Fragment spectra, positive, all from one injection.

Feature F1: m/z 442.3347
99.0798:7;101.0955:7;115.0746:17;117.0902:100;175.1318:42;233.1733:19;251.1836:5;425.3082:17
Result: Likely PPG (7), CC(O)COC(C)COC(C)COC(C)COC(C)COC(C)COC(C)CO (C21H44O8, [M+NH4]+). Class: Organooxygen compounds. Observed at 6.9 min.
Assigned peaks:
- 99.0798 C6H11O+
- 101.0955 C6H13O+
- 115.0746 C6H11O2+
- 117.0902 C6H13O2+
- 175.1318 C9H19O3+
- 233.1733 C12H25O4+
- 251.1836 C12H27O5+
- 425.3082 C21H45O8+ (loss of NH3)
Ranked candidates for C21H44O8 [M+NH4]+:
- PPG (7), CC(O)COC(C)COC(C)COC(C)COC(C)COC(C)COC(C)CO, p=76%
- CC(O)COCC(C)OCC(C)OCC(C)OCC(C)OCC(C)OCC(C)O, p=4%
- not listed, p=20%

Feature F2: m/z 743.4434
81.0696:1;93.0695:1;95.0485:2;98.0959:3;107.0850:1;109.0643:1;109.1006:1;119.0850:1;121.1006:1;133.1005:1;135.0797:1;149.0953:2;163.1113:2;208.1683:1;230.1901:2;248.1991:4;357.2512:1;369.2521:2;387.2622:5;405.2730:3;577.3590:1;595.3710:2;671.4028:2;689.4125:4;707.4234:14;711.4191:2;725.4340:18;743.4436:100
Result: Best ion formula, uncertain: C41H63N2O10+. This scan alone may not settle the call. Observed at 7.0 min.
Assigned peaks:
- 81.0696 C6H9+
- 93.0695 C7H9+
- 95.0485 C6H7O+
- 98.0959 C6H12N+
- 107.0850 C8H11+
- 109.0643 C7H9O+
- 109.1006 C8H13+
- 119.0850 C9H11+
- 121.1006 C9H13+
- 133.1005 C10H13+
- 135.0797 C9H11O+
- 149.0953 C10H13O+
- 163.1113 C11H15O+
- 208.1683 C13H22NO+
- 248.1991 C16H26NO+
- 357.2512 C22H33N2O2+
- 369.2521 C23H33N2O2+
- 387.2622 C23H35N2O3+
- 405.2730 C23H37N2O4+
- 577.3590 C35H49N2O5+
- 595.3710 C35H51N2O6+
- 671.4028 C41H55N2O6+ (loss of H8O4)
- 689.4125 C41H57N2O7+ (loss of 3 H2O)
- 707.4234 C41H59N2O8+ (loss of 2 H2O)
- 725.4340 C41H61N2O9+ (loss of H2O)
- 743.4436 precursor

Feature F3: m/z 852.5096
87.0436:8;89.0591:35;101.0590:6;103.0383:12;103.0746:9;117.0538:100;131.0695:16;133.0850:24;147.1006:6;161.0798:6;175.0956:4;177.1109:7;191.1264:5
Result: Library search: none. No confident formula. Fragments with one fitting formula: 161.0798 C7H13O4+, 147.1006 C7H15O3+, 133.0850 C6H13O3+, 131.0695 C6H11O3+, 117.0538 C5H9O3+, 103.0746 C5H11O2+, 103.0383 C4H7O3+, 101.0590 C5H9O2+, 89.0591 C4H9O2+, 87.0436 C4H7O2+. Possible markers: 133.0850 (polyethylene glycol unit), 89.0591 (polyethylene glycol unit). Observed at 7.1 min.

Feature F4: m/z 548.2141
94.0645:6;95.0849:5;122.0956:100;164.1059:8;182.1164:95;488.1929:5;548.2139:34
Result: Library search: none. Candidate ion formulas, none certain: C20H38NO16+ 0.61; C33H30N3O5+ 0.18; C24H40NO9P2+ 0.17. Assuming C20H38NO16+: main product ions: 488.1929 C18H34NO14+, 182.1164 C10H16NO2+, 164.1059 C10H14NO+, 122.0956 C8H12N+, 95.0849 C7H11+, 94.0645 C6H8N+. Observed at 6.9 min.

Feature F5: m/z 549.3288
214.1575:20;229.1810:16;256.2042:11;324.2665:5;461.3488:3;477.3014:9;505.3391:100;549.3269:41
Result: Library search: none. Candidate ion formulas, none certain: C33H45N2O5+ 0.68. If right, neutral C33H44N2O5, [M+H]+. Assuming C33H45N2O5+: assigned ions: 505.3391 C32H45N2O3+, 324.2665 C23H34N+, 256.2042 C18H26N+, 214.1575 C15H20N+. Precursor loses CO2 to 505.3391. Observed at 6.9 min.

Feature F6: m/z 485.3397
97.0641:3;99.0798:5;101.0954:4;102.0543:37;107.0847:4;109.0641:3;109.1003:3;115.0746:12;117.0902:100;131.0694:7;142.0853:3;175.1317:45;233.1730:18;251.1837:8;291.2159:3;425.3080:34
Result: Best ion formula, uncertain: C22H49N2O9+. Observed at 7.0 min.
Assigned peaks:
- 99.0798 C6H11O+
- 102.0543 C4H8NO2+
- 115.0746 C6H11O2+
- 117.0902 C6H13O2+
- 131.0694 C6H11O3+
- 175.1317 C9H19O3+
- 233.1730 C12H25O4+
- 251.1837 C12H27O5+
- 425.3080 C21H45O8+ (loss of CH4N2O)

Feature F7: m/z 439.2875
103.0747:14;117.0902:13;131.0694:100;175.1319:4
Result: Ion C21H43O9+, likely [M+H]+ of C21H42O9; structure open. Class: Organooxygen compounds. Observed at 6.9 min.
Assigned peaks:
- 103.0747 C5H11O2+
- 117.0902 C6H13O2+
- 131.0694 C6H11O3+
Ranked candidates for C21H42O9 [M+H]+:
- CC(O)COC(C)COC(C)COC(C)COC(C)COC(C)COC(C)C(=O)O (in silico), p=15%
- CC(O)COC(C)COC(C)COC(C)COC(C)COC(C)COCCC(=O)O, p=9%
- not listed, p=76%

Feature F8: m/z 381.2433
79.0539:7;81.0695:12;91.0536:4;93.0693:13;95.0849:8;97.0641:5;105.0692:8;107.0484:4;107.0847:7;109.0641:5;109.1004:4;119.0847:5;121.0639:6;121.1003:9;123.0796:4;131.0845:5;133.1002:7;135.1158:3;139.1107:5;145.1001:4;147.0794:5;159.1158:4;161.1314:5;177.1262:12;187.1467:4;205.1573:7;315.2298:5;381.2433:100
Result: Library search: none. Candidate ion formulas, none certain: C22H37O3S+ 0.56. Assuming C22H37O3S+: main product ions: 315.2298 C21H31O2+, 205.1573 C14H21O+, 187.1467 C14H19+, 177.1262 C12H17O+, 161.1314 C12H17+, 159.1158 C12H15+, 147.0794 C10H11O+, 145.1001 C11H13+, 139.1107 C9H15O+, 135.1158 C10H15+, 133.1002 C10H13+, 131.0845 C10H11+, 123.0796 C8H11O+, 121.1003 C9H13+, 121.0639 C8H9O+, 119.0847 C9H11+, 109.1004 C8H13+, 109.0641 C7H9O+, 107.0847 C8H11+, 107.0484 C7H7O+, 105.0692 C8H9+, 97.0641 C6H9O+, 95.0849 C7H11+, 93.0693 C7H9+, 91.0536 C7H7+, 81.0695 C6H9+, 79.0539 C6H7+. Observed at 6.8 min.

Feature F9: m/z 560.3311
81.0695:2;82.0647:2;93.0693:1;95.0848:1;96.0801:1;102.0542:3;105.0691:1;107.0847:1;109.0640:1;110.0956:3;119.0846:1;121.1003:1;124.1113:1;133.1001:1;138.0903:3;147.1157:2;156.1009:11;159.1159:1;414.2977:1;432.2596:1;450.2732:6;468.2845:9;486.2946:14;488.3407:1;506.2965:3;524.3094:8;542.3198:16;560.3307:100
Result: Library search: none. Candidate ion formulas, none certain: C28H51NO8P+ 0.85; C33H47NNaO5+ 0.09. If right, neutral C28H50NO8P, [M+H]+. Assuming C28H51NO8P+: main product ions: 542.3198 C28H49NO7P+, 524.3094 C28H47NO6P+, 486.2946 C25H45NO6P+, 468.2845 C25H43NO5P+, 450.2732 C25H41NO4P+, 414.2977 C26H40NO3+, 159.1159 C12H15+, 156.1009 C8H14NO2+, 147.1157 C11H15+, 138.0903 C8H12NO+, 133.1001 C10H13+, 124.1113 C8H14N+, 121.1003 C9H13+, 119.0846 C9H11+, 110.0956 C7H12N+, 109.0640 C7H9O+, 107.0847 C8H11+, 105.0691 C8H9+, 102.0542 C4H8NO2+, 96.0801 C6H10N+, 95.0848 C7H11+, 93.0693 C7H9+, 82.0647 C5H8N+, 81.0695 C6H9+. Precursor loses H2O to 542.3198, 2 H2O to 524.3094. Observed at 6.8 min.

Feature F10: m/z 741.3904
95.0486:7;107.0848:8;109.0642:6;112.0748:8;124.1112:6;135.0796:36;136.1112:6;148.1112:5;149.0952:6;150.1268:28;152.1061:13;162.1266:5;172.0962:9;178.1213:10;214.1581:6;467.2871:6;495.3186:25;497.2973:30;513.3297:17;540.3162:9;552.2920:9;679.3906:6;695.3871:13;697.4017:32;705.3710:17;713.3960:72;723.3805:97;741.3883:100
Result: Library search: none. Candidate ion formulas, none certain: C40H57N2O11+ 0.79. If right, neutral C40H56N2O11, [M+H]+. Assuming C40H57N2O11+: assigned ions: 723.3805 C40H55N2O10+, 713.3960 C39H57N2O10+, 705.3710 C40H53N2O9+, 697.4017 C39H57N2O9+, 695.3871 C39H55N2O9+, 679.3906 C39H55N2O8+, 552.2920 C32H42NO7+, 513.3297 C30H45N2O5+, 497.2973 C29H41N2O5+, 495.3186 C30H43N2O4+, 467.2871 C28H39N2O4+, 214.1581 C15H20N+, 178.1213 C11H16NO+, 172.0962 C8H14NO3+, 162.1266 C11H16N+, 152.1061 C9H14NO+, 150.1268 C10H16N+, 149.0952 C10H13O+, 148.1112 C10H14N+, 136.1112 C9H14N+, 135.0796 C9H11O+, 124.1112 C8H14N+, 112.0748 C6H10NO+, 109.0642 C7H9O+, 107.0848 C8H11+, 95.0486 C6H7O+. Precursor loses H2O to 723.3805, CO to 713.3960, 2 H2O to 705.3710, CO2 to 697.4017. Observed at 6.8 min.

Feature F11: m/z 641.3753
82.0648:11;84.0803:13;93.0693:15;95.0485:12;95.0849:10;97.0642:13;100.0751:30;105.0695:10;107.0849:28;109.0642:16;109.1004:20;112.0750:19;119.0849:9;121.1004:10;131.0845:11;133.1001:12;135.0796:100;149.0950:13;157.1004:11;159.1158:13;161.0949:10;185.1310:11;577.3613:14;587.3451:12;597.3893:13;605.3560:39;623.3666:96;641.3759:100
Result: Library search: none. Candidate ion formulas, none certain: C36H53N2O8+ 0.88. If right, neutral C36H52N2O8, [M+H]+. Assuming C36H53N2O8+: main product ions: 623.3666 C36H51N2O7+, 605.3560 C36H49N2O6+, 587.3451 C36H47N2O5+, 577.3613 C35H49N2O5+, 185.1310 C14H17+, 161.0949 C11H13O+, 159.1158 C12H15+, 157.1004 C12H13+, 149.0950 C10H13O+, 135.0796 C9H11O+, 133.1001 C10H13+, 131.0845 C10H11+, 121.1004 C9H13+, 119.0849 C9H11+, 112.0750 C6H10NO+, 109.1004 C8H13+, 109.0642 C7H9O+, 107.0849 C8H11+, 105.0695 C8H9+, 100.0751 C5H10NO+, 97.0642 C6H9O+, 95.0849 C7H11+, 95.0485 C6H7O+, 93.0693 C7H9+, 84.0803 C5H10N+, 82.0648 C5H8N+. Precursor loses 2 H2O to 605.3560, 3 H2O to 587.3451. Observed at 7.2 min.

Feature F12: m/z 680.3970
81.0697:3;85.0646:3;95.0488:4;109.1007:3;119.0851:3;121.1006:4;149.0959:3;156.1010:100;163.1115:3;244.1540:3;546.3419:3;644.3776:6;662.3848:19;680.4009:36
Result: Best ion formula, uncertain: C36H58NO11+. Observed at 7.1 min.
Assigned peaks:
- 156.1010 C8H14NO2+
- 662.3848 C36H56NO10+ (loss of H2O)
- 680.4009 precursor

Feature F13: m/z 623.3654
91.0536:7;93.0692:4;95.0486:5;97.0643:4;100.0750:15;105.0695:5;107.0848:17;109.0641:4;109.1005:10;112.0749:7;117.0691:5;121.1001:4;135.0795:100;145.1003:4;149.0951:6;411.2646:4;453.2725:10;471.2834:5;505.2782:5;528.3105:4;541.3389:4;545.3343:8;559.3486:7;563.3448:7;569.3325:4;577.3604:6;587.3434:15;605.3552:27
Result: Best ion formula, uncertain: C36H51N2O7+. Observed at 7.1 min.
Assigned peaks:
- 91.0536 C7H7+
- 93.0692 C7H9+
- 95.0486 C6H7O+
- 100.0750 C5H10NO+
- 105.0695 C8H9+
- 107.0848 C8H11+
- 109.0641 C7H9O+
- 109.1005 C8H13+
- 112.0749 C6H10NO+
- 117.0691 C9H9+
- 135.0795 C9H11O+
- 145.1003 C11H13+
- 149.0951 C10H13O+
- 411.2646 C30H35O+
- 453.2725 C27H37N2O4+
- 471.2834 C27H39N2O5+
- 545.3343 C34H45N2O4+ (loss of C2H6O3)
- 559.3486 C35H47N2O4+ (loss of CH2O2 + H2O)
- 563.3448 C34H47N2O5+ (loss of C2H4O2)
- 577.3604 C35H49N2O5+ (loss of CH2O2)
- 587.3434 C36H47N2O5+ (loss of 2 H2O)
- 605.3552 C36H49N2O6+ (loss of H2O)

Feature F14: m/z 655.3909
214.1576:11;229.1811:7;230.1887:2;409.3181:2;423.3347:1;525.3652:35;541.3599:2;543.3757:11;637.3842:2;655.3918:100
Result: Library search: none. Candidate ion formulas, none certain: C37H55N2O8+ 0.80. If right, neutral C37H54N2O8, [M+H]+. Assuming C37H55N2O8+: fragment formulas: 543.3757 C32H51N2O5+, 541.3599 C32H49N2O5+, 525.3652 C32H49N2O4+, 409.3181 C27H41N2O+, 230.1887 C16H24N+, 214.1576 C15H20N+. Observed at 6.8 min.

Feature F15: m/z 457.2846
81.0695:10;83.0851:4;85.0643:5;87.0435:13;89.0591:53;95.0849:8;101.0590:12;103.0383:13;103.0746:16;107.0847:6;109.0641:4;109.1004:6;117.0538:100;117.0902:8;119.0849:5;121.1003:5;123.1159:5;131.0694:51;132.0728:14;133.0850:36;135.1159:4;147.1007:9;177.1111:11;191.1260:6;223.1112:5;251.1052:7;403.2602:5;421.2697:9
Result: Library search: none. No confident formula. Fragments with one fitting formula: 147.1007 C7H15O3+, 133.0850 C6H13O3+, 131.0694 C6H11O3+, 121.1003 C9H13+, 117.0902 C6H13O2+, 117.0538 C5H9O3+, 109.1004 C8H13+, 107.0847 C8H11+, 103.0746 C5H11O2+, 103.0383 C4H7O3+, 101.0590 C5H9O2+, 95.0849 C7H11+, 89.0591 C4H9O2+, 87.0435 C4H7O2+, 85.0643 C5H9O+, 81.0695 C6H9+. Possible markers: 133.0850 (polyethylene glycol unit), 89.0591 (polyethylene glycol unit). Observed at 7.1 min.

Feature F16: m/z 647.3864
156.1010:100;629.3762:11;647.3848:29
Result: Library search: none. Candidate ion formulas, none certain: C35H55N2O9+ 0.61. If right, neutral C35H54N2O9, [M+H]+. Assuming C35H55N2O9+: fragments: 629.3762 C35H53N2O8+, 156.1010 C8H14NO2+. Precursor loses H2O to 629.3762. Observed at 6.9 min.

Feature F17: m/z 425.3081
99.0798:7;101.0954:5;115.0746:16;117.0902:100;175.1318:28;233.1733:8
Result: [M+H]+ of C21H44O8; best candidate, uncertain: PPG (7), CC(O)COC(C)COC(C)COC(C)COC(C)COC(C)COC(C)CO. Class: Organooxygen compounds. Observed at 6.8 min.
Assigned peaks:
- 99.0798 C6H11O+
- 101.0954 C6H13O+
- 115.0746 C6H11O2+
- 117.0902 C6H13O2+
- 175.1318 C9H19O3+
- 233.1733 C12H25O4+
Ranked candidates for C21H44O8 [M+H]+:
- PPG (7), CC(O)COC(C)COC(C)COC(C)COC(C)COC(C)COC(C)CO, p=69%
- CC(O)COCC(C)OCC(C)OCC(C)OCC(C)OCC(C)OCC(C)O, p=7%
- OCCCOCCCOCCCOCCCOCCCOCCCOCCCO, p=6%
- not listed, p=18%

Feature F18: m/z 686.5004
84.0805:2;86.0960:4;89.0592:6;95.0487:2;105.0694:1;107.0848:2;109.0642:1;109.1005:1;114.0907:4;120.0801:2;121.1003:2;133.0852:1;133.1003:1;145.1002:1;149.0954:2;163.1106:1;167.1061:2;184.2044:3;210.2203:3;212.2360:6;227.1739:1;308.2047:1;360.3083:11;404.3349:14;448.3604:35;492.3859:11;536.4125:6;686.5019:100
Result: Best ion formula, uncertain: C34H72NO12+. Observed at 6.9 min.
Assigned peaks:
- 84.0805 C5H10N+
- 86.0960 C5H12N+
- 89.0592 C4H9O2+
- 95.0487 C6H7O+
- 107.0848 C8H11+
- 114.0907 C6H12NO+
- 120.0801 C8H10N+
- 121.1003 C9H13+
- 149.0954 C10H13O+
- 167.1061 C10H15O2+
- 184.2044 C12H26N+
- 210.2203 C14H28N+
- 212.2360 C14H30N+
- 360.3083 C20H42NO4+
- 404.3349 C22H46NO5+
- 448.3604 C24H50NO6+
- 492.3859 C26H54NO7+
- 536.4125 C28H58NO8+
- 686.5019 precursor
Ranked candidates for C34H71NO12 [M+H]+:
- CCCCCCCCCCN(CCOCCOCCOCCOCCOCCO)CCOCCOCCOCCOCCOCCO (in silico), p=13%
- not listed, p=87%

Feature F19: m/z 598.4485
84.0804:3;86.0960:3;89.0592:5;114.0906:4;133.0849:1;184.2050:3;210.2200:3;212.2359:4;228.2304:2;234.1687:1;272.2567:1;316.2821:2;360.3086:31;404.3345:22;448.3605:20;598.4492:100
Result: Best ion formula, uncertain: C30H64NO10+. This spectrum alone may not be enough to confirm it. Observed at 6.8 min.
Assigned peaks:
- 89.0592 C4H9O2+
- 184.2050 C12H26N+
- 210.2200 C14H28N+
- 212.2359 C14H30N+
- 228.2304 C14H30NO+
- 272.2567 C16H34NO2+
- 316.2821 C18H38NO3+
- 360.3086 C20H42NO4+
- 404.3345 C22H46NO5+
- 448.3605 C24H50NO6+
- 598.4492 precursor

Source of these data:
Source given for the study: environmental samples
Mass spectrometer: Q Exactive
Study design: Non-targeted metabolomics of solid-phase extracted dissolved organic matter from seawater and sea spray aerosol produced in a marine aerosol reactor tank during induced phytoplankton blooms. Samples come from several bloom stages and blanks.
Preparation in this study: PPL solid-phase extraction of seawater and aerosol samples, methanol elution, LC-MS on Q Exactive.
This injection: extract: PPL solid-phase extraction, methanol elution; time: bloom 2B
Study: IIN - MART2018 Sea Spray Aerosol
Repository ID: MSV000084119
